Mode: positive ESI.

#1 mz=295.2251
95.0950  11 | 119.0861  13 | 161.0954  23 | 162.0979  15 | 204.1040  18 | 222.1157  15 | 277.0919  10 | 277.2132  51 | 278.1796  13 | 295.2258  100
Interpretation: Tentative composition C18H31O3+. This scan alone may not settle the call. Retention time: 2.2 min.

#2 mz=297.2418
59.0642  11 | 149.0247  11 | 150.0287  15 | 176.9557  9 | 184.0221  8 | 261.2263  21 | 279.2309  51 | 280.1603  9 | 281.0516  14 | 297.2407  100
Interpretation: The ion is C18H33O3+. Retention time: 2.8 min.

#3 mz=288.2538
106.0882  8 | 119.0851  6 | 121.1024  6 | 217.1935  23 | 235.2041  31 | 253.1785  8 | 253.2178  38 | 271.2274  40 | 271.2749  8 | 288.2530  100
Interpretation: The ion is C16H34NO3+. This scan alone may not settle the call. (p = 0.97). Retention time: 0.9 min.
Peak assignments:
119.0851 C9H11+
217.1935 C16H25+ loss of H9NO3
235.2041 C16H27O+ loss of 2 H2O + NH3
271.2274 C16H31O3+ loss of NH3
288.2530 C16H34NO3+ (precursor)

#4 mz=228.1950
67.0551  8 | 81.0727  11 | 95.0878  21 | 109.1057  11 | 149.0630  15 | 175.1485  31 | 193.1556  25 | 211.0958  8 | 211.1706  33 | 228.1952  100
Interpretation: The ion is C13H26NO2+. This scan alone may not settle the call. Retention time: 3.2 min.

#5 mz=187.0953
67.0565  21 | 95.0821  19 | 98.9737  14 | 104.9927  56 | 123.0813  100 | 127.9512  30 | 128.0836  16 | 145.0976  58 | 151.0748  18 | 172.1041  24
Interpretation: Precursor loses 2 H2O to 151.0748. No confident formula. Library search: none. Retention time: 2.2 min.

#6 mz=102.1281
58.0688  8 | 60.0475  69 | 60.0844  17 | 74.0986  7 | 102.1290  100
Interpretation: Tentative composition C6H16N+. Retention time: 0.8 min.

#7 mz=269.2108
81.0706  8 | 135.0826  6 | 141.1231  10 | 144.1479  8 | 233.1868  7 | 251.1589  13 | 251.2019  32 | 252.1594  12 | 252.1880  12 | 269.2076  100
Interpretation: By mass alone: 81.0706 C6H9+. No confident formula. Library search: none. Retention time: 6.3 min.

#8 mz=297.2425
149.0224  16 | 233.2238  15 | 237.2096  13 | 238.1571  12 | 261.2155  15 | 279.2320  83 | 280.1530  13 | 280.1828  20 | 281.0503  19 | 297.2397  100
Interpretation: The ion is C18H33O3+. Retention time: 2.4 min.

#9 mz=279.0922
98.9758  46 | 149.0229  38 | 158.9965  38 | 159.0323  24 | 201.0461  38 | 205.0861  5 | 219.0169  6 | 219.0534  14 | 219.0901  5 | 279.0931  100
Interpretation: The ion is C18H16OP+. Much of the strong signal is not assigned to this ion. Retention time: 2.4 min.

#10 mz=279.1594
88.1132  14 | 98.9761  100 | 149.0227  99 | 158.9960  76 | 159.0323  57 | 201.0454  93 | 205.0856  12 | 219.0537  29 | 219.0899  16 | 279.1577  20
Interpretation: Reads as calcium adduct ion (CaC10H27N2O4+). (p = 0.73). Retention time: 3.4 min.

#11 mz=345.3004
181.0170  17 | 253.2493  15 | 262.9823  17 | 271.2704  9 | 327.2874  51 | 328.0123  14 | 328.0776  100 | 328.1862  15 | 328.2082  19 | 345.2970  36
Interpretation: The ion is C20H41O4+. This scan alone may not settle the call. Much of the strong signal is not assigned to this ion. Retention time: 3.2 min.

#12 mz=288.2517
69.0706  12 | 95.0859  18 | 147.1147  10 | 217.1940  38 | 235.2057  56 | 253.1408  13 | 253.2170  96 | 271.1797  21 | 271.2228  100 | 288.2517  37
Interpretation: By mass alone: 69.0706 C5H9+. No confident formula. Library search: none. Retention time: 2.2 min.

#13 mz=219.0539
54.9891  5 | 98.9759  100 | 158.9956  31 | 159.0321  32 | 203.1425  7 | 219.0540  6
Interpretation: Likely metal adduct ion. (p = 0.60). Retention time: 1.1 min.

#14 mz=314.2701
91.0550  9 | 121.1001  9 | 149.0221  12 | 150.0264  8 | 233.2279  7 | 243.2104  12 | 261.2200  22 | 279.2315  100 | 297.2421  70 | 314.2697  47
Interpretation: Ion C18H36NO3+, likely [M+NH4]+ of C18H32O3; structure open. (p = 0.84). Retention time: 1.0 min.
Peak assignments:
91.0550 C7H7+
121.1001 C9H13+
243.2104 C18H27+ loss of H9NO3
261.2200 C18H29O+ loss of 2 H2O + NH3
279.2315 C18H31O2+ loss of H2O + NH3
297.2421 C18H33O3+ loss of NH3
314.2697 C18H36NO3+ (precursor)

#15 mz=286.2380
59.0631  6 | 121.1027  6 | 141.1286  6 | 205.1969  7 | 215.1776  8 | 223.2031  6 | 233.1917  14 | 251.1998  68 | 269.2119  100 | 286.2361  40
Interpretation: Tentative composition C16H32NO3+. This ion alone may not settle the call. (p = 0.75). Retention time: 6.4 min.
Peak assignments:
251.1998 C16H27O2+ loss of H2O + NH3
269.2119 C16H29O3+ loss of NH3
286.2361 C16H32NO3+ (precursor)

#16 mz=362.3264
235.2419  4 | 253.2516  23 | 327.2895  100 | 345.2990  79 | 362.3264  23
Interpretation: Likely the lipid MG 17:0 (C20H40O4, [M+NH4]+). (p = 0.83). Retention time: 3.2 min.
Peak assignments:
235.2419 C17H31+
253.2516 C17H33O+
327.2895 C20H39O3+ loss of H2O + NH3
345.2990 C20H41O4+ loss of NH3
362.3264 C20H44NO4+ (precursor)

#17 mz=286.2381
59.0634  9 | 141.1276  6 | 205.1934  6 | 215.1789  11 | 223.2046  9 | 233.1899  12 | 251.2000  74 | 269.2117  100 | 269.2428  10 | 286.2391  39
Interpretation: Tentative composition C16H32NO3+. (p = 0.80). Retention time: 1.1 min.
Peak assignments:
141.1276 C9H17O+
205.1934 C15H25+ loss of CH7NO3
215.1789 C16H23+ loss of H9NO3
223.2046 C15H27O+ loss of CH5NO2
233.1899 C16H25O+ loss of 2 H2O + NH3
251.2000 C16H27O2+ loss of H2O + NH3
269.2117 C16H29O3+ loss of NH3
286.2391 C16H32NO3+ (precursor)

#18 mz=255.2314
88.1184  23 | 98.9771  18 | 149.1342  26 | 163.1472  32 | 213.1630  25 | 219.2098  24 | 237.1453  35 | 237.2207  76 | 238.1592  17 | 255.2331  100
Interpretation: The ion is C16H31O2+. Retention time: 2.4 min.

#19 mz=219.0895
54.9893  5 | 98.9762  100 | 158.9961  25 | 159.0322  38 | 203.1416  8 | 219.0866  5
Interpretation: Likely metal adduct ion. (p = 0.71). Retention time: 2.6 min.

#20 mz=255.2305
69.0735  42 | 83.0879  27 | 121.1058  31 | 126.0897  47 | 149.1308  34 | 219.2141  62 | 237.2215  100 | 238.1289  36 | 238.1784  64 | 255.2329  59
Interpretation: Tentative composition C16H31O2+. Retention time: 2.2 min.

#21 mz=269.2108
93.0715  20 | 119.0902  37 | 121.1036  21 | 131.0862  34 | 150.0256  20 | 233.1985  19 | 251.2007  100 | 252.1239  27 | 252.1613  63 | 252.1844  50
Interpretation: Precursor loses NH3 to 252.1844, H2O to 251.2007. No confident formula. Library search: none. Retention time: 2.8 min.

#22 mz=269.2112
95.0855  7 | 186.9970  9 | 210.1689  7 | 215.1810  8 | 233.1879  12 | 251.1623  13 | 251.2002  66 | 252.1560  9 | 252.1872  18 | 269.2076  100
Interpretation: Precursor loses H2O to 251.2002. Tentative formulas, best first: C16H29O3+ (score 0.89, explains 35%). If right, neutral C16H28O3, [M+H]+. Assuming C16H29O3+: fragments: 251.2002 C16H27O2+, 95.0855 C7H11+. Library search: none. Retention time: 1.0 min.

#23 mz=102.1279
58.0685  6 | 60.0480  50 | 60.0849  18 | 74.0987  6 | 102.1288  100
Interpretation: Tentative composition C6H16N+. Retention time: 2.5 min.

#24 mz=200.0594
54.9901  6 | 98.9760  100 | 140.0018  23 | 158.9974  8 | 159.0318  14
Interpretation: Reads as calcium adduct ion (CaC7H14NO3+). (p = 0.58). Retention time: 0.1 min.

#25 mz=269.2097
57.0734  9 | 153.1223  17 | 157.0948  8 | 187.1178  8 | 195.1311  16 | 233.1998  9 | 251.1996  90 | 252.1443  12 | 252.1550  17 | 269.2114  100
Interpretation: The ion is C16H29O3+. This scan alone may not settle the call. (p = 0.94). Retention time: 2.2 min.
Peak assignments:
251.1996 C16H27O2+ loss of H2O
269.2114 C16H29O3+ (precursor)
Structure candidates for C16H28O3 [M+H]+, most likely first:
1alpha,6beta-dihydroxyambrox, CC1(C)CCC(O)C2(C)C1C(O)CC1(C)OCCC12: 0.16
1alpha,3beta-dihydroxyambrox, CC12CCC3C(C)(C)C(O)CC(O)C3(C)C1CCO2: 0.05
CC1(C)CCCC2(C)C1C(O)C(O)C1(C)OCCC21: 0.04
other: 0.75

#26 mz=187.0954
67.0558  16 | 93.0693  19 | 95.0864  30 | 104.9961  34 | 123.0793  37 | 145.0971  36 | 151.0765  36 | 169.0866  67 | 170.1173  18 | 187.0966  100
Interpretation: Tentative composition C9H15O4+. This spectrum alone may not be enough to confirm it. Retention time: 2.8 min.

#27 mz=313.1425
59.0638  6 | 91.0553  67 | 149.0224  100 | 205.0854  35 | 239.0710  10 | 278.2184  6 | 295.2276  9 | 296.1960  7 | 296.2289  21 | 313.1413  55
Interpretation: [M+H]+ of C19H20O4; probably Benzyl butyl phthalate, CCCCOC(=O)c1ccccc1C(=O)OCc1ccccc1 or a near isomer. Likely class: Benzene and substituted derivatives. This scan alone may not settle the call. (p = 0.85). Retention time: 2.2 min.
Peak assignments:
149.0224 C8H5O3+
205.0854 C12H13O3+
239.0710 C15H11O3+ loss of C4H10O
313.1413 C19H21O4+ (precursor)
Structure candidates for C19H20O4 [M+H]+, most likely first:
Benzyl butyl phthalate, CCCCOC(=O)c1ccccc1C(=O)OCc1ccccc1: 0.85
other: 0.15

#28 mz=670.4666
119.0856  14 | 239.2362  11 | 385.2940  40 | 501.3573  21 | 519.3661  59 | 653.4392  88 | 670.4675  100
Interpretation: Tentative composition C40H64NO7+. (p = 0.62). Retention time: 5.1 min.
Peak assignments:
119.0856 C9H11+
239.2362 C16H31O+
385.2940 C22H41O5+
501.3573 C31H49O5+
519.3661 C31H51O6+
653.4392 C40H61O7+ loss of NH3
670.4675 C40H64NO7+ (precursor)

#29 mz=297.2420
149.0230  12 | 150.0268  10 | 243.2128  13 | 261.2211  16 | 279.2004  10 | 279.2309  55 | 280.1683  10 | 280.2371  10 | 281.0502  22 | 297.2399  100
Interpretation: The ion is C18H33O3+. Retention time: 1.0 min.

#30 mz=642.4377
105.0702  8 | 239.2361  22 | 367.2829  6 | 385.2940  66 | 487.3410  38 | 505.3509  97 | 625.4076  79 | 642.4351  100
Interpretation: Tentative formulas, best first: C38H60NO7+ (score 0.69, explains 95%). Assuming C38H60NO7+: main product ions: 625.4076 C38H57O7+, 505.3509 C30H49O6+, 487.3410 C30H47O5+, 385.2940 C22H41O5+, 367.2829 C22H39O4+, 239.2361 C16H31O+, 105.0702 C8H9+. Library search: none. Retention time: 4.6 min.

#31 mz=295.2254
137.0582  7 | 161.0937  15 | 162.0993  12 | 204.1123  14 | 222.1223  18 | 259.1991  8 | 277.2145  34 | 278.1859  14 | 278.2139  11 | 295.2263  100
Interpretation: Tentative composition C18H31O3+. Retention time: 2.6 min.

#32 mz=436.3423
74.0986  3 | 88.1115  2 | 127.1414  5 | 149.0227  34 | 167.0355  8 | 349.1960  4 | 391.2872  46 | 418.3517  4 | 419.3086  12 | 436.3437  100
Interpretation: Tentative composition C26H46NO4+. This spectrum alone may not be enough to confirm it. Retention time: 3.3 min.

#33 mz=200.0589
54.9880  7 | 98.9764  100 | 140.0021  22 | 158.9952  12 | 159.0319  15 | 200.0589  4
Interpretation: Reads as calcium adduct ion (CaC7H14NO3+). (p = 0.58). Retention time: 1.0 min.

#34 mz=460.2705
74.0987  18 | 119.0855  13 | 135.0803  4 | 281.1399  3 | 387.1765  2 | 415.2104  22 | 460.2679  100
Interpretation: Precursor loses C2H7N to 415.2104. By mass alone: 119.0855 C9H11+. No confident formula. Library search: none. Retention time: 0.5 min.

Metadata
Study design: Glioblastoma stem-like cells (GSC 8-11) were transduced with lentiviral shRNA against ACADM (two hairpins) or a scrambled control to see how lipid levels change when ACADM is knocked down. Each sample was split into four replicates for lipidomics.
Material: standard lipid mix
Run type: standard
Data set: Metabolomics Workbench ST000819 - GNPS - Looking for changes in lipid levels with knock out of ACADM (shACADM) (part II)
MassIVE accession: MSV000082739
